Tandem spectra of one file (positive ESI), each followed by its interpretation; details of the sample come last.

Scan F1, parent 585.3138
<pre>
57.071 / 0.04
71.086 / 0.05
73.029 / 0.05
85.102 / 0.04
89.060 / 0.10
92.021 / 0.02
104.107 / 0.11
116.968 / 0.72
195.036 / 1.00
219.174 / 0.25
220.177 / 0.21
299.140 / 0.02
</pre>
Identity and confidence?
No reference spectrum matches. Formula: undetermined. Low-mass fragments fit 104.107 C5H14NO+, 89.060 C4H9O2+, 71.086 C5H11+. Elutes at 266 s.

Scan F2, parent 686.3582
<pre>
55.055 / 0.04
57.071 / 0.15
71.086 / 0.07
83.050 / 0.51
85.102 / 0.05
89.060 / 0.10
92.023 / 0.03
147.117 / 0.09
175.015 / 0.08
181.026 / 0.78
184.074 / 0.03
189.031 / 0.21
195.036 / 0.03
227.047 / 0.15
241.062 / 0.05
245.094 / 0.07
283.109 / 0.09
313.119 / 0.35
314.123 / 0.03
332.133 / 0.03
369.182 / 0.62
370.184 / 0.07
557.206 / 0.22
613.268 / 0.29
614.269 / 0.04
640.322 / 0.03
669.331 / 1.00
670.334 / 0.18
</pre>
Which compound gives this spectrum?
C34H58NO9P2+; most likely C34H54O9P2 as [M+NH4]+. No structure assigned. Elutes at 267 s.

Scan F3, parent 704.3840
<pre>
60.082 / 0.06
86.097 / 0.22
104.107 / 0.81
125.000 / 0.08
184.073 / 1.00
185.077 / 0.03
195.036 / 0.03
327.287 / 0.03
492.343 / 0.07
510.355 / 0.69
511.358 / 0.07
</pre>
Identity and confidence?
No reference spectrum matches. Formula: undetermined. Low-mass fragments fit 104.107 C5H14NO+, 86.097 C5H12N+. Elutes at 267 s.

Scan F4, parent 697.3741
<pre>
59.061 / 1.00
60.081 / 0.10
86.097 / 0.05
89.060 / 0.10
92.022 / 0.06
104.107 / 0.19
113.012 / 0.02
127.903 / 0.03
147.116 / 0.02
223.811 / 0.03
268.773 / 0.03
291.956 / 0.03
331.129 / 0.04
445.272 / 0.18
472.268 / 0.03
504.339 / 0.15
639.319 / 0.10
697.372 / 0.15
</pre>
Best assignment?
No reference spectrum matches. Formula: undetermined. Low-mass fragments fit 104.107 C5H14NO+, 89.060 C4H9O2+, 86.097 C5H12N+. Elutes at 267 s.

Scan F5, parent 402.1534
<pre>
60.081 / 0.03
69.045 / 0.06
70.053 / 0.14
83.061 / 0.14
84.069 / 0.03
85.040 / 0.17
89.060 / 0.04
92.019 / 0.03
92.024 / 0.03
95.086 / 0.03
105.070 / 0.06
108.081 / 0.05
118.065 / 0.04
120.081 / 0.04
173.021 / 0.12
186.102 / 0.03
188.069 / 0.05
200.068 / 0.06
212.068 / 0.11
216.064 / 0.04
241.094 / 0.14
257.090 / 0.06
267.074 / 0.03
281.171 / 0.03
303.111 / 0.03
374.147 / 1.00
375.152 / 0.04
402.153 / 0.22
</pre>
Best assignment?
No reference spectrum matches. Formula: undetermined. Low-mass fragments fit 105.070 C8H9+, 85.040 C3H5N2O+, 83.061 C4H7N2+, 69.045 C3H5N2+. Elutes at 267 s.

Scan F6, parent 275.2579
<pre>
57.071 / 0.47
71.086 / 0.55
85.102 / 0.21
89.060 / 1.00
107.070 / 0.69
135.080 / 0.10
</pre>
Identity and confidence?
[M+H]+ of C16H34O3; a weak lead is 2-(2-dodecoxyethoxy)ethanol, CCCCCCCCCCCCOCCOCCO or something close to it. Likely class: Organooxygen compounds. Elutes at 267 s.
Peaks: 57.071 C4H9+; 71.086 C5H11+; 85.102 C6H13+ (loss of C10H22O3); 107.070 C4H11O3+ (loss of C12H24)
Structure candidates for C16H34O3 [M+H]+, most likely first: 64% 2-(2-dodecoxyethoxy)ethanol, CCCCCCCCCCCCOCCOCCO; 36% none of these

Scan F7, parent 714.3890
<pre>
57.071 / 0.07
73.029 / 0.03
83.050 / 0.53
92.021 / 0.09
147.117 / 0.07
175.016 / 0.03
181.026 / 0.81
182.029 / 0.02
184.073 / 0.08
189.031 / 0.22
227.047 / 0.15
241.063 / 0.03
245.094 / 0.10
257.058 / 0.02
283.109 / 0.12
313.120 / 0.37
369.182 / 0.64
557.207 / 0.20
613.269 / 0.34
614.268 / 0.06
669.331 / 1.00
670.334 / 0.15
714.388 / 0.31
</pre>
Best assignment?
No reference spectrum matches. Formula: undetermined. Low-mass fragments fit 147.117 C11H15+, 83.050 C5H7O+. Elutes at 268 s.

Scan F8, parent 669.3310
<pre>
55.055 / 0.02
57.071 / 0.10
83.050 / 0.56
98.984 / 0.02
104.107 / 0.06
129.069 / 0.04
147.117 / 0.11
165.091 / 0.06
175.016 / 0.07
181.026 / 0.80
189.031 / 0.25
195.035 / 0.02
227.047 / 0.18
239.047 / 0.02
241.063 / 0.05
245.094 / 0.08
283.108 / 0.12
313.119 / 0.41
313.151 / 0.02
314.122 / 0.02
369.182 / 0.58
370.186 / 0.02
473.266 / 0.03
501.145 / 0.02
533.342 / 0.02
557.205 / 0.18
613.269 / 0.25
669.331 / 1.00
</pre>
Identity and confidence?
C34H55O9P2+; most likely C34H54O9P2 as [M+H]+. No structure assigned. Elutes at 268 s.
Peaks: 57.071 C4H9+; 83.050 C5H7O+; 147.117 C11H15+; 165.091 C10H13O2+; 175.016 C6H8O4P+; 181.026 C5H10O5P+; 189.031 C7H10O4P+; 227.047 C10H12O4P+; 241.063 C11H14O4P+; 245.094 C11H18O4P+; 613.269 C30H47O9P2+ (loss of C4H8); 669.331 precursor
Structure candidates for C34H54O9P2 [M+H]+, most likely first: 19% COP(=O)(OCC1(CO)COP(=O)(Oc2ccc(C(C)(C)C)cc2C(C)(C)C)OC1)Oc1ccc(C(C)(C)C)cc1C(C)(C)C (in silico); 81% none of these

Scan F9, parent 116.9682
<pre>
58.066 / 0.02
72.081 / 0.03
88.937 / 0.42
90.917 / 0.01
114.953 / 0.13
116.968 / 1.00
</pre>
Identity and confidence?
Likely inorganic or metal-containing ion. Elutes at 269 s.

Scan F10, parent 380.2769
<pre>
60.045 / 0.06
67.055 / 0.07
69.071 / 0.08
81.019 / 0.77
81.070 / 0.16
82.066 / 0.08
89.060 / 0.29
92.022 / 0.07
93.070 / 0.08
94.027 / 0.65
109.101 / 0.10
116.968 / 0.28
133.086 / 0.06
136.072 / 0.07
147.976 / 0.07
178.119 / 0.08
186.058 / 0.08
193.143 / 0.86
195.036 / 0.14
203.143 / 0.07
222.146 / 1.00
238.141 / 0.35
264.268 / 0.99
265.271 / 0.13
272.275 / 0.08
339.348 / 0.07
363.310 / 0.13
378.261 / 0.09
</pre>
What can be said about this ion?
Best ion formula, uncertain: C20H39NNaO4+. Another ion of the same compound would help confirm this. Elutes at 270 s.
Peaks: 60.045 C2H6NO+; 67.055 C5H7+; 69.071 C5H9+; 81.019 CH5O4+; 81.070 C6H9+; 82.066 C5H8N+; 93.070 C7H9+; 94.027 C3H5NNaO+; 109.101 C8H13+; 203.143 C14H19O+ (loss of C6H20NNaO3); 222.146 C11H21NNaO2+ (loss of C9H18O2); 264.268 C16H35NNa+ (loss of C4H4O4)

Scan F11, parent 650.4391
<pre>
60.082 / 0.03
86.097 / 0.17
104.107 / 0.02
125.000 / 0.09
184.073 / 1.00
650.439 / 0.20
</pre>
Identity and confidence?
Likely the lipid PC 25:1;O (C33H65NO9P, [M]+). Elutes at 270 s.
Peaks: 86.097 C5H12N+; 125.000 C2H6O4P+; 184.073 C5H15NO4P+; 650.439 precursor

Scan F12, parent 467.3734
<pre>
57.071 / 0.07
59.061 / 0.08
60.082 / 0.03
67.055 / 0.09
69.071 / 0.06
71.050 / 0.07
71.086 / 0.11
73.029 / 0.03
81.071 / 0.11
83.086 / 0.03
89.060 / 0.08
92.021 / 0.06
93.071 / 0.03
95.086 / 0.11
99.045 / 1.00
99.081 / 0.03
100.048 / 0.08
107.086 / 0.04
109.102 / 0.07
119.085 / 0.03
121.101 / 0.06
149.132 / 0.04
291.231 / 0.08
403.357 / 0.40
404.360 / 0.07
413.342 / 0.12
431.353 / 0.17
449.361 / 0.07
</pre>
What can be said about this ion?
Best ion formula, uncertain: C28H51O5+. This scan alone may not settle the call. Elutes at 271 s.
Peaks: 57.071 C4H9+; 67.055 C5H7+; 69.071 C5H9+; 71.050 C4H7O+; 71.086 C5H11+; 81.071 C6H9+; 95.086 C7H11+; 99.045 C5H7O2+; 109.102 C8H13+; 121.101 C9H13+; 413.342 C28H45O2+ (loss of 3 H2O); 431.353 C28H47O3+ (loss of 2 H2O)

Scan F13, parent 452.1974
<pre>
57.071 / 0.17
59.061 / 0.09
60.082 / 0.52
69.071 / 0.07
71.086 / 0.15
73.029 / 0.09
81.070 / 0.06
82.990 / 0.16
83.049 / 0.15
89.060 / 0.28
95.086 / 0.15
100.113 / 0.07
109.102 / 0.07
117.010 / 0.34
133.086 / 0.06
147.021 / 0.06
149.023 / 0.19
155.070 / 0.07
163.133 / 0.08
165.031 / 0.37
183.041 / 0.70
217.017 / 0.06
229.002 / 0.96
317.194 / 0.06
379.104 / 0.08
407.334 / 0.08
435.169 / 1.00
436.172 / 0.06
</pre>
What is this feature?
Best ion formula, uncertain: C19H36NO7P2+. This scan alone may not settle the call. Elutes at 271 s.
Peaks: 57.071 C4H9+; 69.071 C5H9+; 71.086 C5H11+; 73.029 C3H5O2+; 81.070 C6H9+; 82.990 H4O3P+; 83.049 C5H7O+; 89.060 C4H9O2+; 95.086 C7H11+; 109.102 C8H13+; 133.086 C6H13O3+; 147.021 C5H8O3P+; 149.023 C8H5O3+; 155.070 C8H11O3+; 163.133 C8H19O3+; 165.031 C5H10O4P+; 217.017 C8H11O3P2+; 229.002 C5H11O6P2+

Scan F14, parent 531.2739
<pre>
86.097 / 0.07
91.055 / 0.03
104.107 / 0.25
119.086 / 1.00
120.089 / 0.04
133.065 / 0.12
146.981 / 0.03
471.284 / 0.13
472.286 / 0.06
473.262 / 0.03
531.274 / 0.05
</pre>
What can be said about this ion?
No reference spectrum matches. Formula: undetermined. Low-mass fragments fit 133.065 C9H9O+, 119.086 C9H11+, 104.107 C5H14NO+, 86.097 C5H12N+. Elutes at 272 s.

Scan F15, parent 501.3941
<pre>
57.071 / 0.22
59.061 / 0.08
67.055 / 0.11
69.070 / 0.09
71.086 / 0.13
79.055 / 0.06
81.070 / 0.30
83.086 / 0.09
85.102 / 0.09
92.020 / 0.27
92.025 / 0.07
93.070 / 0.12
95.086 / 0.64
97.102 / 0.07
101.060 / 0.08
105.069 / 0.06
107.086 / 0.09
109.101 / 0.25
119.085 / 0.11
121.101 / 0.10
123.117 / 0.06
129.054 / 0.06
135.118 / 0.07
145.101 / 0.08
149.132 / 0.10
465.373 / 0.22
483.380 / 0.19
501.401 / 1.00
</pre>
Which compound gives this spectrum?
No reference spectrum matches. Formula: undetermined. Precursor loses 2 H2O to 465.373. Low-mass fragments fit 135.118 C10H15+, 121.101 C9H13+, 119.085 C9H11+, 109.101 C8H13+, 107.086 C8H11+, 101.060 C5H9O2+, 97.102 C7H13+, 95.086 C7H11+, 93.070 C7H9+, 85.102 C6H13+, 83.086 C6H11+, 81.070 C6H9+, 79.055 C6H7+, 71.086 C5H11+, 69.070 C5H9+. Elutes at 272 s.

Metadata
Source: Homo sapiens
MS platform: Q-Exactive MS
Study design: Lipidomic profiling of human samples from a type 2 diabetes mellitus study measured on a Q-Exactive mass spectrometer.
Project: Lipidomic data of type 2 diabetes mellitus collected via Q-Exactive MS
Keywords: metabolomics
